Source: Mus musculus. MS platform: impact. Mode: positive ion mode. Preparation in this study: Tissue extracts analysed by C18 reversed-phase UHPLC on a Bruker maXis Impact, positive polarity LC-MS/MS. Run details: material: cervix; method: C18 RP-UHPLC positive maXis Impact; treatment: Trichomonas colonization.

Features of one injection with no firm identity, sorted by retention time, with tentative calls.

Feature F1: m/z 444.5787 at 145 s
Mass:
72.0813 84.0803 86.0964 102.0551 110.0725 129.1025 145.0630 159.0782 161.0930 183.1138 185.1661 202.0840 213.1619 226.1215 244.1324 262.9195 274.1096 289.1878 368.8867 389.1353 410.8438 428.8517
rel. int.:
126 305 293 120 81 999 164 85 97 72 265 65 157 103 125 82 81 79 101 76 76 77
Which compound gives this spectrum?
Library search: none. No formula scored well. Fragments with one fitting formula: 102.0551 C4H8NO2+, 86.0964 C5H12N+, 84.0803 C5H10N+, 72.0813 C4H10N+.

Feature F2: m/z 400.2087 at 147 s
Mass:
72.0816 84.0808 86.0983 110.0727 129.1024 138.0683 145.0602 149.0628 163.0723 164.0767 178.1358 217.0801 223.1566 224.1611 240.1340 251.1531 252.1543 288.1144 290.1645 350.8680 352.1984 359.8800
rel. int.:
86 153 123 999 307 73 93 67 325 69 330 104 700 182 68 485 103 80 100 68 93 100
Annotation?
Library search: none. No formula scored well. Fragments with one fitting formula: 145.0602 C5H9N2O3+, 84.0808 C5H10N+, 72.0816 C4H10N+.

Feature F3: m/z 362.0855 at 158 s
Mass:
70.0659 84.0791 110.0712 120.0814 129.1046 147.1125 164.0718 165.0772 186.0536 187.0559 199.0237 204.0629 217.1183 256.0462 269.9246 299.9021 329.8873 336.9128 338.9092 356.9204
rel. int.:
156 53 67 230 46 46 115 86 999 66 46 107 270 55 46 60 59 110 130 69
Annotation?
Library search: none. No formula scored well. Neutral losses: C6H8O6 to 186.0536. Fragments with one fitting formula: 120.0814 C8H10N+, 70.0659 C4H8N+.

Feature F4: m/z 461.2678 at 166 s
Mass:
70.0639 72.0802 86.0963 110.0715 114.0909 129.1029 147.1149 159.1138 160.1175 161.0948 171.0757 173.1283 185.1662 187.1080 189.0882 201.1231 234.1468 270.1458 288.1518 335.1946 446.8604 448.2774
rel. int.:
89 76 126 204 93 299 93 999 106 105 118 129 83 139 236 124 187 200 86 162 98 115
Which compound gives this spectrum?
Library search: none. No formula scored well. Fragments with one fitting formula: 86.0963 C5H12N+, 72.0802 C4H10N+.

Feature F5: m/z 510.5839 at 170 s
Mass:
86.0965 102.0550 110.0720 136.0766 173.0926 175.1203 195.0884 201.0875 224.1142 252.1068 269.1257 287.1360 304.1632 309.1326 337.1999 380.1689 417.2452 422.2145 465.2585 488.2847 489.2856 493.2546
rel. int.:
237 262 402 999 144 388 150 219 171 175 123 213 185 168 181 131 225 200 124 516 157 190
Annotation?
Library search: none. No formula scored well. Fragments with one fitting formula: 102.0550 C4H8NO2+, 86.0965 C5H12N+.

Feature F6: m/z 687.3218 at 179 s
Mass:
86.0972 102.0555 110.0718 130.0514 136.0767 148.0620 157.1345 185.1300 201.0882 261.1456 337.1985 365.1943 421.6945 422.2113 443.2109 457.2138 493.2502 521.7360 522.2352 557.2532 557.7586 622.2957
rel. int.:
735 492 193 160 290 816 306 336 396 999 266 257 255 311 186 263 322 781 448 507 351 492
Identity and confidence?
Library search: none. No formula scored well. Fragments with one fitting formula: 102.0555 C4H8NO2+, 86.0972 C5H12N+.

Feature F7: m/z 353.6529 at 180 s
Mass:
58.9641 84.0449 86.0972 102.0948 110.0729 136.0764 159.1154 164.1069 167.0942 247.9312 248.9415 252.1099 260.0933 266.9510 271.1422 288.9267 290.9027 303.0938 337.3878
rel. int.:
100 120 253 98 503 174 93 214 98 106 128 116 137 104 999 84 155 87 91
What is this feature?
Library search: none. No formula scored well. Fragments with one fitting formula: 86.0972 C5H12N+, 84.0449 C4H6NO+.

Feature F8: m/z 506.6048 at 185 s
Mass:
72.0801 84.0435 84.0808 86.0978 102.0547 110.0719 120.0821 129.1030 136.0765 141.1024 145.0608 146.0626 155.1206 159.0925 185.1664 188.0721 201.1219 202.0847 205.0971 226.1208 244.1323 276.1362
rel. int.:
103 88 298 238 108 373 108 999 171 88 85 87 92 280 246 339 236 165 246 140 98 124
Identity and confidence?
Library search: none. No formula scored well. Fragments with one fitting formula: 145.0608 C5H9N2O3+, 120.0821 C8H10N+, 102.0547 C4H8NO2+, 86.0978 C5H12N+, 84.0808 C5H10N+, 72.0801 C4H10N+.

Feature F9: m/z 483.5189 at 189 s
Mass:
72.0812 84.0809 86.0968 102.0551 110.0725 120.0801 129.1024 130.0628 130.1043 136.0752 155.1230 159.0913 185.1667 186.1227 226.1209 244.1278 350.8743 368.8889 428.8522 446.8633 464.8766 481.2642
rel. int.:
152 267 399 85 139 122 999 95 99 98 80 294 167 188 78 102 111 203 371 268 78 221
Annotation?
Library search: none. No formula scored well. Fragments with one fitting formula: 102.0551 C4H8NO2+, 86.0968 C5H12N+, 84.0809 C5H10N+, 72.0812 C4H10N+.

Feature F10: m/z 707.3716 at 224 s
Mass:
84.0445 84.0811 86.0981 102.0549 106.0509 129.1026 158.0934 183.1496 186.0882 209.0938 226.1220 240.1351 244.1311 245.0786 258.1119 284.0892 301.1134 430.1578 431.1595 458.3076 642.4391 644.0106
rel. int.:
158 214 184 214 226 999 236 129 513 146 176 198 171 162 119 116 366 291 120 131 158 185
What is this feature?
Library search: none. No formula scored well. Fragments with one fitting formula: 102.0549 C4H8NO2+, 86.0981 C5H12N+, 84.0811 C5H10N+, 84.0445 C4H6NO+.

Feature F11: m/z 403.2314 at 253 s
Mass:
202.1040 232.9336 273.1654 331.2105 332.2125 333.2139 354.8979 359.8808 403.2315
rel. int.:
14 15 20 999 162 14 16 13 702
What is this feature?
C18H36NaO8+; most likely C18H36O8 as [M+Na]+. No structure assigned. A better scan would help confirm this.
Structure candidates for C18H36O8 [M+Na]+, most likely first: CC(O)COC(C)COC(C)COC(C)COC(C)COCCC(=O)O (0.23); CCC(C)COCCOCCOCCOCCOCCOCCC(=O)O (0.09); not listed (0.68)

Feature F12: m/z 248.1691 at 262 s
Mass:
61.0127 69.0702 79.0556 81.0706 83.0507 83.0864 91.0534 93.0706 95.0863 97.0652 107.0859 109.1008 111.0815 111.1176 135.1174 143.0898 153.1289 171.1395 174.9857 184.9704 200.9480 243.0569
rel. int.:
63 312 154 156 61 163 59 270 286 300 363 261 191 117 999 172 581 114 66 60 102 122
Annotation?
Composition C12H26NO2S+; not identified further. A better scan would help confirm this.
Peaks: 69.0702 C5H9+; 79.0556 C6H7+; 81.0706 C6H9+; 83.0507 C5H7O+; 83.0864 C6H11+; 91.0534 C7H7+; 93.0706 C7H9+; 95.0863 C7H11+; 97.0652 C6H9O+; 107.0859 C8H11+; 109.1008 C8H13+; 111.0815 C7H11O+; 111.1176 C8H15+; 135.1174 C10H15+; 143.0898 C8H15S+; 153.1289 C10H17O+ loss of C2H9NOS; 171.1395 C10H19O2+ loss of C2H7NS
